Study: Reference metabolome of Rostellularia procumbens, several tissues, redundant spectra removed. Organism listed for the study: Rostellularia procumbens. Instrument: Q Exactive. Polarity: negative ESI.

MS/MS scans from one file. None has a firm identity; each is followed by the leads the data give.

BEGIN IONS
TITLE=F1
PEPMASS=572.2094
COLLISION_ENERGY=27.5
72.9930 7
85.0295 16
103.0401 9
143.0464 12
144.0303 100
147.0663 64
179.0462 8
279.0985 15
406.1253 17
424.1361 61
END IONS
Candidate ion formulas, none certain: C24H34N3O13- (score 0.78, explains 94%). If right, neutral C24H35N3O13, [M-H]-. If C24H34N3O13-: assigned ions: 424.1361 C18H22N3O9-, 406.1253 C18H20N3O8-, 279.0985 C13H15N2O5-, 179.0462 C8H7N2O3-, 147.0663 C6H11O4-, 144.0303 C5H6NO4-, 143.0464 C5H7N2O3-, 103.0401 C4H7O3-, 85.0295 C4H5O2-, 72.9930 C2HO3-. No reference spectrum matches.

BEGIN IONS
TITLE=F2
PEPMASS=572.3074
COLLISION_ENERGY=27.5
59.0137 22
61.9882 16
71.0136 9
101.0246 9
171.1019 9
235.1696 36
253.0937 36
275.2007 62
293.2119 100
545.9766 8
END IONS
Low-mass fragments fit 101.0246 C4H5O3-, 71.0136 C3H3O2-, 59.0137 C2H3O2-. No confident formula. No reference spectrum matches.

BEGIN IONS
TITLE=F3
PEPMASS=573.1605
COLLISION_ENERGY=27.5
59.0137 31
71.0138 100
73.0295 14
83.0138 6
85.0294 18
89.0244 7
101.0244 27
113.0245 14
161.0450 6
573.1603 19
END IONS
Candidate ion formulas, none certain: C28H29O13- (score 0.68, explains 96%); C20H33N2O15S- (score 0.11, explains 96%). If right, neutral C28H30O13, [M-H]-. If C28H29O13-: main product ions: 161.0450 C6H9O5-, 113.0245 C5H5O3-, 101.0244 C4H5O3-, 89.0244 C3H5O3-, 85.0294 C4H5O2-, 83.0138 C4H3O2-, 73.0295 C3H5O2-, 71.0138 C3H3O2-, 59.0137 C2H3O2-. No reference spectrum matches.

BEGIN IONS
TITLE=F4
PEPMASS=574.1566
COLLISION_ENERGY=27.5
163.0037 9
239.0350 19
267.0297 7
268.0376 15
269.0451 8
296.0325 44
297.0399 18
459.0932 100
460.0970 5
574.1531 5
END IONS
Best ion formula, uncertain: C27H28NO13-.
Peak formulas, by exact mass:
  m/z 574.1531 precursor
  m/z 459.0932 C22H19O11- loss of C5H9NO2
  m/z 297.0399 C16H9O6-
  m/z 269.0451 C15H9O5-
  m/z 268.0376 C15H8O5-•

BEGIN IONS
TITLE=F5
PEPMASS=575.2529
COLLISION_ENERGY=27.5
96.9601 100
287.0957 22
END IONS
Likely formula C27H44O11S ([M-H]-, ion C27H43O11S-).
Peak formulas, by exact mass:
  m/z 287.0957 C13H19O5S-
  m/z 96.9601 HO4S-

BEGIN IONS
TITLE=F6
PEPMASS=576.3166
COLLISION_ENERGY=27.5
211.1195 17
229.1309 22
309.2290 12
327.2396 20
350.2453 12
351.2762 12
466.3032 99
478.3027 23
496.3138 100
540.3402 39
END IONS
Neutral losses: HCl to 540.3402. No confident formula. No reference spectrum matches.

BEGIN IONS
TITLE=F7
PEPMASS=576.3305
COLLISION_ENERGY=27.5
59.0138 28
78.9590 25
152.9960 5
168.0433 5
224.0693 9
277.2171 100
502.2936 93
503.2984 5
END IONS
Likely formula C26H48NO7P ([M+CH3COO]-, ion C28H51NO9P-).
Peak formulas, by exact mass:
  m/z 502.2936 C25H45NO7P- loss of C3H6O2
  m/z 277.2171 C18H29O2-
  m/z 224.0693 C7H15NO5P-
  m/z 168.0433 C4H11NO4P-
  m/z 152.9960 C3H6O5P-
  m/z 78.9590 O3P-
  m/z 59.0138 C2H3O2-

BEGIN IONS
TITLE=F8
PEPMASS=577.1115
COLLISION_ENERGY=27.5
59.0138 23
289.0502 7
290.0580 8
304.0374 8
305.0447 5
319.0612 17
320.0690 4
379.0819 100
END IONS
Likely formula C27H26O12 ([M+Cl]-, ion C27H26ClO12-).
Peak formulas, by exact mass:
  m/z 379.0819 C21H15O7- loss of C6H11ClO5
  m/z 319.0612 C19H11O5-
  m/z 305.0447 C12H14ClO7-
  m/z 59.0138 C2H3O2-
Ranked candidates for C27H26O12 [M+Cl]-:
  Cleistanthin B, COc1cc2c(OC3OC(CO)C(O)C(O)C3O)c3c(c(-c4ccc5c(c4)OCO5)c2cc1OC)C(=O)OC3 0.38
  not listed 0.62

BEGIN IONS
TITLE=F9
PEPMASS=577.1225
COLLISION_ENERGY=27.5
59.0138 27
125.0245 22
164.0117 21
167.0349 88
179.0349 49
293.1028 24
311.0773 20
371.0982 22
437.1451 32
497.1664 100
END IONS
Neutral losses: SO3 to 497.1664. Candidate ion formulas, none certain: C23H29O15S- (score 0.57, explains 100%). If right, neutral C23H30O15S, [M-H]-. If C23H29O15S-: fragments: 497.1664 C23H29O12-, 437.1451 C21H25O10-, 371.0982 C16H19O10-, 311.0773 C14H15O8-, 293.1028 C15H17O6-, 179.0349 C9H7O4-, 167.0349 C8H7O4-, 125.0245 C6H5O3-, 59.0138 C2H3O2-. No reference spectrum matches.

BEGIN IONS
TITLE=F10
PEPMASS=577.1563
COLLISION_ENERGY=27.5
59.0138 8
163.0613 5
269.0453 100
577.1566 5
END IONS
Tentatively Rhoifolin, CC1OC(OC2C(Oc3cc(O)c4c(=O)cc(-c5ccc(O)cc5)oc4c3)OC(CO)C(O)C2O)C(O)C(O)C1O or a related isomer (C27H30O14, [M-H]-).
Peak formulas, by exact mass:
  m/z 577.1566 precursor
  m/z 269.0453 C15H9O5-
  m/z 163.0613 C6H11O5-
  m/z 59.0138 C2H3O2-
Ranked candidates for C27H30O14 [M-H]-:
  Rhoifolin, CC1OC(OC2C(Oc3cc(O)c4c(=O)cc(-c5ccc(O)cc5)oc4c3)OC(CO)C(O)C2O)C(O)C(O)C1O 0.57
  Isorhoifolin, CC1OC(OCC2OC(Oc3cc(O)c4c(=O)cc(-c5ccc(O)cc5)oc4c3)C(O)C(O)C2O)C(O)C(O)C1O 0.08
  Apigenin 5-O-neohesperidoside, CC1OC(OC2C(Oc3cc(O)cc4oc(-c5ccc(O)cc5)cc(=O)c34)OC(CO)C(O)C2O)C(O)C(O)C1O 0.06
  CC1OC(Oc2cc(O)c3c(=O)cc(-c4ccc(O)cc4)oc3c2)C(OC2OC(CO)C(O)C(O)C2O)C(O)C1O 0.03
  not listed 0.26

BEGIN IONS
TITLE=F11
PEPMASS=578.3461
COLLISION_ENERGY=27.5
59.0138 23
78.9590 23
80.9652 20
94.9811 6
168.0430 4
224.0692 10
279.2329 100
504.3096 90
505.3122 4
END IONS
Probably LPC 18:2, C26H50NO7P, as [M+CH3COO]-.
Peak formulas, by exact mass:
  m/z 504.3096 C25H47NO7P- loss of C3H6O2
  m/z 279.2329 C18H31O2-
  m/z 224.0692 C7H15NO5P-
  m/z 168.0430 C4H11NO4P-
  m/z 78.9590 O3P-
  m/z 59.0138 C2H3O2-

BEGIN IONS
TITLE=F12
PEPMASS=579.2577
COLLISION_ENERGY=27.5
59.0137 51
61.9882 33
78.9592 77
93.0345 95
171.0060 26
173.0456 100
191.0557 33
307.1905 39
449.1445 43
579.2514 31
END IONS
Low-mass fragments fit 173.0456 C7H9O5-, 93.0345 C6H5O-, 59.0137 C2H3O2-. Possible markers: 93.0345 (phenolate). No confident formula. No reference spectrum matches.

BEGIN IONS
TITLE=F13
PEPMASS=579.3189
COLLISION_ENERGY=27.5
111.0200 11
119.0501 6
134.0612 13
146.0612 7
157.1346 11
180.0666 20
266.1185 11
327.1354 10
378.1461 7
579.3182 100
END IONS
Low-mass fragments fit 157.1346 C8H17N2O-, 111.0200 C4H3N2O2-. Candidate ion formulas, none certain: C32H43N4O6- (score 0.28, explains 97%). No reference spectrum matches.

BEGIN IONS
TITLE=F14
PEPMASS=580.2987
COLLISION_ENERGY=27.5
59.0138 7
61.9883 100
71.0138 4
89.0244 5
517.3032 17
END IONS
Low-mass fragments fit 89.0244 C3H5O3-, 59.0138 C2H3O2-. No confident formula. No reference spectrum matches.

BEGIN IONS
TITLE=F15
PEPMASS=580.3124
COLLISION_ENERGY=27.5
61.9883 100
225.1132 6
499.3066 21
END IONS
Candidate ion formulas, none certain: C30H46NO10- (score 0.90, explains 94%). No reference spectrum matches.

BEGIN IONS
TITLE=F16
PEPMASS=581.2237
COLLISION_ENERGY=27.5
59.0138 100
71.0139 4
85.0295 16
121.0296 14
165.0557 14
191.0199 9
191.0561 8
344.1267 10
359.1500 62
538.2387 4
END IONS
Likely formula C26H34O11 ([M+CH3COO]-, ion C28H37O13-).
Peak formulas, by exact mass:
  m/z 359.1500 C20H23O6-
  m/z 191.0561 C7H11O6-
  m/z 191.0199 C6H7O7-
  m/z 165.0557 C9H9O3-
  m/z 121.0296 C7H5O2-
  m/z 85.0295 C4H5O2-
  m/z 71.0139 C3H3O2-
  m/z 59.0138 C2H3O2-

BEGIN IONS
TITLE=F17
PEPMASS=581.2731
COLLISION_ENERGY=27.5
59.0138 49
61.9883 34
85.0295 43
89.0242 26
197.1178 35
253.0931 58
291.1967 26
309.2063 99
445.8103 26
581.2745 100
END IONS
Ion formula C27H46ClO11-; adduct and structure open.
Peak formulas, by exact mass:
  m/z 581.2745 precursor
  m/z 291.1967 C18H27O3-
  m/z 253.0931 C9H17O8-
  m/z 197.1178 C11H17O3-
  m/z 89.0242 C3H5O3-
  m/z 85.0295 C4H5O2-
  m/z 59.0138 C2H3O2-

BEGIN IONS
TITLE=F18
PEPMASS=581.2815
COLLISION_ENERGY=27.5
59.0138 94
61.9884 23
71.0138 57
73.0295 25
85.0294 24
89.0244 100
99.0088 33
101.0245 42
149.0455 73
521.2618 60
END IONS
Best ion formula, uncertain: C26H45O14-.
Peak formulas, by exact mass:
  m/z 521.2618 C24H41O12- loss of C2H4O2
  m/z 149.0455 C5H9O5-
  m/z 101.0245 C4H5O3-
  m/z 99.0088 C4H3O3-
  m/z 89.0244 C3H5O3-
  m/z 85.0294 C4H5O2-
  m/z 73.0295 C3H5O2-
  m/z 71.0138 C3H3O2-
  m/z 59.0138 C2H3O2-

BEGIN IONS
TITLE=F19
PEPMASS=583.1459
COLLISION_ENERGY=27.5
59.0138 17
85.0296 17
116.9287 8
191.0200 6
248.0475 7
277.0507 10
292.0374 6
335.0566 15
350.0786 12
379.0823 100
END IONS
Best ion formula, uncertain: C29H27O13-.
Peak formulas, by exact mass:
  m/z 379.0823 C21H15O7-
  m/z 335.0566 C19H11O6-
  m/z 277.0507 C17H9O4-
  m/z 191.0200 C6H7O7-
  m/z 85.0296 C4H5O2-
  m/z 59.0138 C2H3O2-

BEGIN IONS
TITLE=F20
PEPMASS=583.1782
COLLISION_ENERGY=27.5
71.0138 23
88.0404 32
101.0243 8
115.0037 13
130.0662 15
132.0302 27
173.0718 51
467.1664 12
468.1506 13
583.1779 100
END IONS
Candidate ion formulas, none certain: C25H31N2O14- (score 0.78, explains 93%). If right, neutral C25H32N2O14, [M-H]-. If C25H31N2O14-: fragment formulas: 468.1506 C21H26NO11-, 467.1664 C21H27N2O10-, 173.0718 C10H9N2O-, 132.0302 C4H6NO4-, 130.0662 C9H8N-, 115.0037 C4H3O4-, 101.0243 C4H5O3-, 88.0404 C3H6NO2-, 71.0138 C3H3O2-. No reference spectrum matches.

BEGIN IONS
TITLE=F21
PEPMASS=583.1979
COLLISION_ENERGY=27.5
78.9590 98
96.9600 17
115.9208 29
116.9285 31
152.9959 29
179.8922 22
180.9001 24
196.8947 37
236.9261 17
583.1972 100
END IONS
No confident formula. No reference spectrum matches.

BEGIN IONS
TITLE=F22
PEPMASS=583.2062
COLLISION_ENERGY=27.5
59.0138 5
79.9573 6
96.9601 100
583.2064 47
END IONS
Low-mass fragments fit 59.0138 C2H3O2-. Candidate ion formulas, none certain: C24H39O14S- (score 0.15, explains 95%). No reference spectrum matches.

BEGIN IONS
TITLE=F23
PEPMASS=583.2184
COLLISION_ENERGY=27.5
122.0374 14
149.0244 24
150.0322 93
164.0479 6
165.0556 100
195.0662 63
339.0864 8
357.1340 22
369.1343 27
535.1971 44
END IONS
Tentatively buddlenol B, COc1cc(C(O)C(CO)Oc2c(OC)cc(C3Oc4c(OC)cc(C=CCO)cc4C3CO)cc2OC)ccc1O or a related isomer (C31H36O11, [M-H]-).
Peak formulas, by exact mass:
  m/z 535.1971 C30H31O9- loss of CH4O2
  m/z 369.1343 C21H21O6-
  m/z 357.1340 C20H21O6-
  m/z 195.0662 C10H11O4-
  m/z 165.0556 C9H9O3-
  m/z 150.0322 C8H6O3-•
  m/z 149.0244 C8H5O3-
  m/z 122.0374 C7H6O2-•
Ranked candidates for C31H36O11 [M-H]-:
  buddlenol B, COc1cc(C(O)C(CO)Oc2c(OC)cc(C3Oc4c(OC)cc(C=CCO)cc4C3CO)cc2OC)ccc1O 0.35
  Ficusesquilignan A, COc1cc(C(O)C(CO)Oc2ccc(C3OCC4C(c5cc(OC)c(O)c(OC)c5)OCC34)cc2OC)ccc1O 0.03
  not listed 0.62

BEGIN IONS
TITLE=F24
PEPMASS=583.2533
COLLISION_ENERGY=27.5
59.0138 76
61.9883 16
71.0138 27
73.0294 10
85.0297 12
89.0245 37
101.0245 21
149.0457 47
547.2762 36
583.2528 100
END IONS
Best ion formula, uncertain: C26H44ClO12-.
Peak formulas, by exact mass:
  m/z 583.2528 precursor
  m/z 547.2762 C26H43O12- loss of HCl
  m/z 149.0457 C5H9O5-
  m/z 101.0245 C4H5O3-
  m/z 89.0245 C3H5O3-
  m/z 85.0297 C4H5O2-
  m/z 73.0294 C3H5O2-
  m/z 71.0138 C3H3O2-
  m/z 59.0138 C2H3O2-

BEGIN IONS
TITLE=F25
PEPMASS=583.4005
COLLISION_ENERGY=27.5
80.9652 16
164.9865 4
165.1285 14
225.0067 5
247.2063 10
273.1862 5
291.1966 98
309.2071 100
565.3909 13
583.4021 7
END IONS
Best ion formula, uncertain: C36H55O6-.
Peak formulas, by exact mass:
  m/z 583.4021 precursor
  m/z 565.3909 C36H53O5- loss of H2O
  m/z 309.2071 C18H29O4-
  m/z 291.1966 C18H27O3-
  m/z 273.1862 C18H25O2-
  m/z 247.2063 C17H27O-
  m/z 165.1285 C11H17O-

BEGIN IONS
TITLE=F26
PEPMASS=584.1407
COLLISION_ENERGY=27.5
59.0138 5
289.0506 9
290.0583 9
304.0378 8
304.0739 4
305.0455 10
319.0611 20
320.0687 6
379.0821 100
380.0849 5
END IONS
Candidate ion formulas, none certain: C28H26NO13- (score 0.90, explains 97%). If right, neutral C28H27NO13, [M-H]-. If C28H26NO13-: fragment formulas: 379.0821 C21H15O7-, 319.0611 C19H11O5-, 59.0138 C2H3O2-. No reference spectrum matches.

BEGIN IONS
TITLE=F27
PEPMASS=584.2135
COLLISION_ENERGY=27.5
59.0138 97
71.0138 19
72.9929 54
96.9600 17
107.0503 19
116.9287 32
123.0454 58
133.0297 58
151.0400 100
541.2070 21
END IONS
Neutral losses: HNCO to 541.2070. Candidate ion formulas, none certain: C30H34NO11- (score 0.83, explains 84%). If C30H34NO11-: peaks explained: 541.2070 C29H33O10-, 151.0400 C8H7O3-, 133.0297 C8H5O2-, 123.0454 C7H7O2-, 107.0503 C7H7O-, 72.9929 C2HO3-, 71.0138 C3H3O2-, 59.0138 C2H3O2-. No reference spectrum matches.

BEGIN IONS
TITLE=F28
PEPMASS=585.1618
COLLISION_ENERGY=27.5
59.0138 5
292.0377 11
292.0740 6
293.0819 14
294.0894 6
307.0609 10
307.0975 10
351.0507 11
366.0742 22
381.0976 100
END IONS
Best ion formula, uncertain: C29H29O13-.
Peak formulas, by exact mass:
  m/z 381.0976 C21H17O7-
  m/z 366.0742 C20H14O7-•
  m/z 351.0507 C19H11O7-
  m/z 307.0975 C19H15O4-
  m/z 307.0609 C18H11O5-
  m/z 293.0819 C18H13O4-
  m/z 59.0138 C2H3O2-

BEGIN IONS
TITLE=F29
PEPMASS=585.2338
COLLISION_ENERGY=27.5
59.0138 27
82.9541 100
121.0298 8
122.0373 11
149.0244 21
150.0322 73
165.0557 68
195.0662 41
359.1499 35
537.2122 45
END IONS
Likely formula C31H38O11 ([M-H]-, ion C31H37O11-).
Peak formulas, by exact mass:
  m/z 537.2122 C30H33O9- loss of CH4O2
  m/z 359.1499 C20H23O6-
  m/z 195.0662 C10H11O4-
  m/z 165.0557 C9H9O3-
  m/z 150.0322 C8H6O3-•
  m/z 149.0244 C8H5O3-
  m/z 122.0373 C7H6O2-•
  m/z 121.0298 C7H5O2-
  m/z 59.0138 C2H3O2-
Ranked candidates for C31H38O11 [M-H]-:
  COc1cc(C(O)C(CO)Oc2c(OC)cc(C3Oc4c(OC)cc(CCCO)cc4C3CO)cc2OC)ccc1O 0.26
  not listed 0.74

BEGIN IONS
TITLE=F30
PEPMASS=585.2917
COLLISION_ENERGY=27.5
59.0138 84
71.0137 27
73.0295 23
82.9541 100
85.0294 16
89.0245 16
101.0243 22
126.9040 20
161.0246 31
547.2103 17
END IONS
Low-mass fragments fit 101.0243 C4H5O3-, 89.0245 C3H5O3-, 85.0294 C4H5O2-, 73.0295 C3H5O2-, 71.0137 C3H3O2-, 59.0138 C2H3O2-. Possible markers: 89.0245 (lactate). No confident formula. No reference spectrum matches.

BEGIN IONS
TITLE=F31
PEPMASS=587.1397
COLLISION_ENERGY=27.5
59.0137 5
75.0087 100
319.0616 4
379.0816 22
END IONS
Low-mass fragments fit 75.0087 C2H3O3-, 59.0137 C2H3O2-. Candidate ion formulas, none certain: C22H28N4O13P- (score 0.08, explains 100%). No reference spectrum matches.

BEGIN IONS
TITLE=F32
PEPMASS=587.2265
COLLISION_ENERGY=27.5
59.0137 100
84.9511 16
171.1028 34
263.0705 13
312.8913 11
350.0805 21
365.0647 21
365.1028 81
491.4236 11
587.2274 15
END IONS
Low-mass fragments fit 171.1028 C9H15O3-, 59.0137 C2H3O2-. No confident formula. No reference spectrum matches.

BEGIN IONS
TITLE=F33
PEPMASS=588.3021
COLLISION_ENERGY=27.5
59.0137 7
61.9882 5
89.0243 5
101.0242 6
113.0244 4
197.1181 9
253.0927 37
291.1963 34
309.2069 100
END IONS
Candidate ion formulas, none certain: C28H46NO12- (score 0.89, explains 89%). If C28H46NO12-: fragments: 309.2069 C18H29O4-, 291.1963 C18H27O3-, 253.0927 C9H17O8-, 197.1181 C11H17O3-, 113.0244 C5H5O3-, 101.0242 C4H5O3-, 89.0243 C3H5O3-, 59.0137 C2H3O2-. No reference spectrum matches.

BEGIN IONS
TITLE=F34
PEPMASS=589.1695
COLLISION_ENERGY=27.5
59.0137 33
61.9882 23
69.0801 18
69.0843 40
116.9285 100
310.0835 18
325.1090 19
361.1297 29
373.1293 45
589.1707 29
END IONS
Low-mass fragments fit 59.0137 C2H3O2-. No confident formula. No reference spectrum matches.
